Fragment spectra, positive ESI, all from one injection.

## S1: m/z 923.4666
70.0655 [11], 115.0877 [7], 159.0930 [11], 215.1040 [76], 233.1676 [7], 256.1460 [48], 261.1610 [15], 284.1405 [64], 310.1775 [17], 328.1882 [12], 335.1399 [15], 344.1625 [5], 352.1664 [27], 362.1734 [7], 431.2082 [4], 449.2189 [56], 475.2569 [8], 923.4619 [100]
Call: Small ions: 115.0877 C5H11N2O+, 70.0655 C4H8N+. Retention 9.1 min.

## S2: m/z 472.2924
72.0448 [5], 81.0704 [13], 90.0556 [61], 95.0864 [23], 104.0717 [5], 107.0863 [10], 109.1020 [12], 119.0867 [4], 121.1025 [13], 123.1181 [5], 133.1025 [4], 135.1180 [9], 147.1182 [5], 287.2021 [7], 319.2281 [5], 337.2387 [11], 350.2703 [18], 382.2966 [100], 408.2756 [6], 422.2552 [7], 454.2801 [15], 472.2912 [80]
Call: C24H42NO8+; most likely C24H41NO8 as [M+H]+. No structure assigned. Retention 9.2 min.
Fragment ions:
  72.0448 = C3H6NO+
  81.0704 = C6H9+
  90.0556 = C3H8NO2+
  95.0864 = C7H11+
  104.0717 = C4H10NO2+
  107.0863 = C8H11+
  109.1020 = C8H13+
  119.0867 = C9H11+
  121.1025 = C9H13+
  123.1181 = C9H15+
  133.1025 = C10H13+
  135.1180 = C10H15+
  147.1182 = C11H15+
  319.2281 = C20H31O3+
  337.2387 = C20H33O4+
  350.2703 = C21H36NO3+
  382.2966 = C22H40NO4+
  408.2756 = C23H38NO5+
  422.2552 = C23H36NO6+
  454.2801 = C24H40NO7+
  472.2912 = C24H42NO8+ precursor

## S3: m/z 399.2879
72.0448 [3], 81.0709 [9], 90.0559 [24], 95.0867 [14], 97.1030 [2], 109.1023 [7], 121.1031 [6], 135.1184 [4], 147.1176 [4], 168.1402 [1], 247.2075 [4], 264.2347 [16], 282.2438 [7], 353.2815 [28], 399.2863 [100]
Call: C21H39N2O5+; most likely C21H38N2O5 as [M+H]+. No structure assigned. Retention 7.3 min.
Fragment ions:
  72.0448 = C3H6NO+
  81.0709 = C6H9+
  90.0559 = C3H8NO2+
  95.0867 = C7H11+
  97.1030 = C7H13+
  109.1023 = C8H13+
  135.1184 = C10H15+
  147.1176 = C11H15+
  247.2075 = C17H27O+
  264.2347 = C17H30NO+
  282.2438 = C17H32NO2+
  353.2815 = C20H37N2O3+
  399.2863 = C21H39N2O5+ precursor

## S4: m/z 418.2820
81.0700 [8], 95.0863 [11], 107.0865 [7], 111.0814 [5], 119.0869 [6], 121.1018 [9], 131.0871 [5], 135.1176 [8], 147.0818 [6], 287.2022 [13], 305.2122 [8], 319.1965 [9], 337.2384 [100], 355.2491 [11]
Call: Best ion formula, uncertain: C21H40NO7+. Retention 10.4 min.
Fragment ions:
  81.0700 = C6H9+
  95.0863 = C7H11+
  107.0865 = C8H11+
  111.0814 = C7H11O+
  119.0869 = C9H11+
  121.1018 = C9H13+
  131.0871 = C10H11+
  135.1176 = C10H15+
  147.0818 = C10H11O+
  287.2022 = C19H27O2+
  305.2122 = C19H29O3+
  337.2384 = C20H33O4+
  355.2491 = C20H35O5+

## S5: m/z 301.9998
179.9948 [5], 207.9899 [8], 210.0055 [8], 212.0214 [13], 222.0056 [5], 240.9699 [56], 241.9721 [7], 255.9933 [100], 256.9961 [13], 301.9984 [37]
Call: Likely metal adduct ion. Retention 6.9 min.

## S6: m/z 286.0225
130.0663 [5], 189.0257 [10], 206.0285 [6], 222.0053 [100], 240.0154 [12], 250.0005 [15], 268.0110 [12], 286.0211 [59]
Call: C11H12NO4S2+; most likely C11H11NO4S2 as [M+H]+. No structure assigned. This scan alone may not settle the call. Retention 4.9 min.
Fragment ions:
  130.0663 = C9H8N+
  222.0053 = C10H8NOS2+
  240.0154 = C10H10NO2S2+
  250.0005 = C11H8NO2S2+
  268.0110 = C11H10NO3S2+
  286.0211 = C11H12NO4S2+ precursor
Ranked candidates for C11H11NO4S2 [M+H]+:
  0.08 O=C(O)CC(C(=O)O)c1ccc2c(c1)NC(S)S2
  0.03 2-(2-sulfanyl-3H-1,3-benzothiazol-2-yl)butanedioic acid, O=C(O)CC(C(=O)O)C1(S)Nc2ccccc2S1
  0.89 none of these

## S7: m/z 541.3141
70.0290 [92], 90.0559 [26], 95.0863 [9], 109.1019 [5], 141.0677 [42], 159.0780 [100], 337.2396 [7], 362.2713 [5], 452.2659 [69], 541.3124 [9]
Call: Best ion formula, uncertain: C27H45N2O9+. Retention 10.1 min.
Fragment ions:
  70.0290 = C3H4NO+
  90.0559 = C3H8NO2+
  95.0863 = C7H11+
  109.1019 = C8H13+
  159.0780 = C6H11N2O3+
  337.2396 = C20H33O4+
  452.2659 = C24H38NO7+
  541.3124 = C27H45N2O9+ precursor

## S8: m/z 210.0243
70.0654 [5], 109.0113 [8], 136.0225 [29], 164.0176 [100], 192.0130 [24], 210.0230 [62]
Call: C9H8NO3S+; most likely C9H7NO3S as [M+H]+. No structure assigned. This scan alone may not settle the call. Retention 3.4 min.
Fragment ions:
  109.0113 = C6H5S+
  136.0225 = C7H6NS+
  164.0176 = C8H6NOS+
  192.0130 = C9H6NO2S+
  210.0230 = C9H8NO3S+ precursor
Ranked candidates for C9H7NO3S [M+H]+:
  0.16 2-(2-oxo-1,3-benzothiazol-3-yl)acetic acid, O=C(O)Cn1c(=O)sc2ccccc21
  0.08 2-(2-thiophen-2-yl-1,3-oxazol-4-yl)acetic acid, O=C(O)Cc1coc(-c2cccs2)n1
  0.76 none of these

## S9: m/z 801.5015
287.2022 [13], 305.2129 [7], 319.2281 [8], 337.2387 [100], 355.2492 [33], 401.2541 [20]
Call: Best ion formula, uncertain: C42H73O14+. This ion alone may not settle the call. Retention 10.4 min.
Fragment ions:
  287.2022 = C19H27O2+
  305.2129 = C19H29O3+
  319.2281 = C20H31O3+
  337.2387 = C20H33O4+
  355.2492 = C20H35O5+
  401.2541 = C21H37O7+

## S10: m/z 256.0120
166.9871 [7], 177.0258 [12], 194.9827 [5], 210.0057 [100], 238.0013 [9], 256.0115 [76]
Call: [M+H]+ of C10H9NO3S2; a weak lead is 2-[(6-methoxy-1,3-benzothiazol-2-yl)sulfanyl]acetic acid, COc1ccc2nc(SCC(=O)O)sc2c1 or something close to it. Retention 5.4 min.
Fragment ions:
  210.0057 = C9H8NOS2+
  238.0013 = C10H8NO2S2+
  256.0115 = C10H10NO3S2+ precursor
Ranked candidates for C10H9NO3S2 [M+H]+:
  0.44 2-[(6-methoxy-1,3-benzothiazol-2-yl)sulfanyl]acetic acid, COc1ccc2nc(SCC(=O)O)sc2c1
  0.10 2-[(5-methoxy-1,3-benzothiazol-2-yl)sulfanyl]acetic acid, COc1ccc2sc(SCC(=O)O)nc2c1
  0.46 none of these

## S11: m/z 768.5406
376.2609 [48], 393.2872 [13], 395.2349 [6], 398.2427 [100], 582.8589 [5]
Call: Best ion formula, uncertain: C42H70N7O6+. This ion alone may not settle the call. Retention 9.6 min.

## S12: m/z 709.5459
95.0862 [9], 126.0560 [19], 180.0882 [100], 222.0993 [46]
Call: Likely Bacteriohopanetetrol carbapseudopentose ether, CC(CCC(O)C(O)C(O)COC1C(N)C(O)C(O)C1(O)CO)C1CCC2(C)C1CCC1(C)C2CCC2C3(C)CCCC(C)(C)C3CCC21C or a close isomer (C41H73NO8, [M+H]+). The selected precursor is its M+1 isotope peak. Retention 15.1 min.

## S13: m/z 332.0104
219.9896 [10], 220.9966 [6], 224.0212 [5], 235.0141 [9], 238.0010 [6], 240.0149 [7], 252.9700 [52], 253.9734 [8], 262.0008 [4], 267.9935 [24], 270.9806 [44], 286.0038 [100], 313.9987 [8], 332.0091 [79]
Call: Best ion formula, uncertain: C12H14NO4S3+. Retention 6.1 min.
Fragment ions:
  240.0149 = C10H10NO2S2+
  267.9935 = C11H10NOS3+
  286.0038 = C11H12NO2S3+
  313.9987 = C12H12NO3S3+
  332.0091 = C12H14NO4S3+ precursor

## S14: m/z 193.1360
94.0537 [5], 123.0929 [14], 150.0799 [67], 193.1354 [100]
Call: C11H17N2O+; most likely C11H16N2O as [M+H]+. No structure assigned. Retention 7.1 min.
Fragment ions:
  123.0929 = C7H11N2+
  193.1354 = C11H17N2O+ precursor

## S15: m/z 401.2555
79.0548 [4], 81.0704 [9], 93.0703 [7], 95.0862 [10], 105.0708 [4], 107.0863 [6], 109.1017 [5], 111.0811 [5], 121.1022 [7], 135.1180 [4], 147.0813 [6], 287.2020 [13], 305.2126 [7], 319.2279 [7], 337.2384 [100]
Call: C21H37O7+; most likely C21H36O7 as [M+H]+. No structure assigned. Retention 10.3 min.
Fragment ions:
  79.0548 = C6H7+
  81.0704 = C6H9+
  93.0703 = C7H9+
  95.0862 = C7H11+
  105.0708 = C8H9+
  107.0863 = C8H11+
  109.1017 = C8H13+
  111.0811 = C7H11O+
  121.1022 = C9H13+
  135.1180 = C10H15+
  147.0813 = C10H11O+
  287.2020 = C19H27O2+
  305.2126 = C19H29O3+
  319.2279 = C20H31O3+
  337.2384 = C20H33O4+

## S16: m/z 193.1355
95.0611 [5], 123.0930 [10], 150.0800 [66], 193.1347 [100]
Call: C11H17N2O+; most likely C11H16N2O as [M+H]+. No structure assigned. Retention 6.6 min.
Fragment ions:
  95.0611 = C5H7N2+
  123.0930 = C7H11N2+
  193.1347 = C11H17N2O+ precursor
Ranked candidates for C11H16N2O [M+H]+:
  0.22 Le-pyrrolopyrazine B, CC(C)Cc1ncc2n(c1=O)CCC2
  0.08 Le-pyrrolopyrazine C, CCC(C)c1ncc2n(c1=O)CCC2
  0.70 none of these

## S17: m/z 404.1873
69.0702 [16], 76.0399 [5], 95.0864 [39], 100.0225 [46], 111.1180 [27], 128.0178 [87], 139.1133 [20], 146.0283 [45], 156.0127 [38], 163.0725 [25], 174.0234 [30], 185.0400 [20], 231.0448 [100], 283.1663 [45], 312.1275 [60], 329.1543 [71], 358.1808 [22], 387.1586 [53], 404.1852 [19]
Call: Losses from the precursor: NH3 to 387.1586, CH2O2 to 358.1808, C2H5NO2 to 329.1543. Small ions: 139.1133 C9H15O+, 111.1180 C8H15+, 95.0864 C7H11+, 76.0399 C2H6NO2+, 69.0702 C5H9+. Ranked ion formulas (unconfirmed): C22H30NO4S+, score 0.18; C17H30N3O6S+, score 0.17. Retention 6.2 min.

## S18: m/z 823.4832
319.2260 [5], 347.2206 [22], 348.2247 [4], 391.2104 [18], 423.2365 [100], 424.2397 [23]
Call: Best ion formula, uncertain: C42H72NaO14+. Retention 10.4 min.

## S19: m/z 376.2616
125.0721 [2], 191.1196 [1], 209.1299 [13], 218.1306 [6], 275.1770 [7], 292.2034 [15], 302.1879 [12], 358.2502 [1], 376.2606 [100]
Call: [M+H]+ of C21H33N3O3; best candidate, uncertain: CC(C)(C)C(=O)Nc1cc(NC(=O)C(C)(C)C)cc(NC(=O)C(C)(C)C)c1. Likely class: Benzene and substituted derivatives. Retention 9.5 min.
Fragment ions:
  125.0721 = C6H9N2O+
  191.1196 = C11H15N2O+
  209.1299 = C11H17N2O2+
  275.1770 = C16H23N2O2+
  302.1879 = C17H24N3O2+
  358.2502 = C21H32N3O2+
  376.2606 = C21H34N3O3+ precursor
Ranked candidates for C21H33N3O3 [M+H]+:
  0.69 CC(C)(C)C(=O)Nc1cc(NC(=O)C(C)(C)C)cc(NC(=O)C(C)(C)C)c1
  0.31 none of these

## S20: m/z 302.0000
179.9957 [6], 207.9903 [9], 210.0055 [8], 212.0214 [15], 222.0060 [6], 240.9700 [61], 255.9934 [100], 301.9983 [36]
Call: Likely metal adduct ion. Retention 6.4 min.

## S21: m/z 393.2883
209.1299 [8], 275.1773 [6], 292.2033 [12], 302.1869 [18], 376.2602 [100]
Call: [M+NH4]+ of C21H33N3O3; best candidate, uncertain: CC(C)(C)C(=O)Nc1cc(NC(=O)C(C)(C)C)cc(NC(=O)C(C)(C)C)c1. Retention 9.5 min.
Fragment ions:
  275.1773 = C16H23N2O2+
  292.2033 = C16H26N3O2+
  376.2602 = C21H34N3O3+
Ranked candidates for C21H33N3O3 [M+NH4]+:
  0.65 CC(C)(C)C(=O)Nc1cc(NC(=O)C(C)(C)C)cc(NC(=O)C(C)(C)C)c1
  0.05 N-[3,5-bis(2-methylbutanoylamino)phenyl]-2-methylbutanamide, CCC(C)C(=O)Nc1cc(NC(=O)C(C)CC)cc(NC(=O)C(C)CC)c1
  0.30 none of these

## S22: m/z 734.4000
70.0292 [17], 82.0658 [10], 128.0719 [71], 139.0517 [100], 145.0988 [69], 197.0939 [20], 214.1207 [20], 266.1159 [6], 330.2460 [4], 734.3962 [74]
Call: Small ions: 82.0658 C5H8N+, 70.0292 C3H4NO+. Retention 9.6 min.

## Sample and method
Species: Burkholderia cenocepacia
MS platform: impact II
Run details: strain: C5424; time: 24 h; extract: C18 solid-phase extraction; treatment: vehicle (DMSO); medium: SCFM2
Dataset: Burkholderia trimethoprim SCFM2vsLB
